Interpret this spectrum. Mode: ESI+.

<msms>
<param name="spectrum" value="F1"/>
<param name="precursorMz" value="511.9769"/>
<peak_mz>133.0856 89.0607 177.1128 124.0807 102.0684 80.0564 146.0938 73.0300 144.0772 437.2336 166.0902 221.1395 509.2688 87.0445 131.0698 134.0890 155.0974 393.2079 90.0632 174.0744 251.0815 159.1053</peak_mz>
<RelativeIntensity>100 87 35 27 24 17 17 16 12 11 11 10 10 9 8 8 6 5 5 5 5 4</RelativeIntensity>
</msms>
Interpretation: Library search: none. Formula: undetermined. Fragments with one fitting formula: 89.0607 C4H9O2+, 87.0445 C4H7O2+, 73.0300 C3H5O2+. tR 258 s.

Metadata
Source: Homo sapiens
Instrument: maXis
Preparation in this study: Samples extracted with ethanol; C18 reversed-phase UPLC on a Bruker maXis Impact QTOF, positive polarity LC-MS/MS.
Material: feces
Clinical group: healthy late preterm infant
Method: C18 RP-UPLC maXis Impact positive mode
Repository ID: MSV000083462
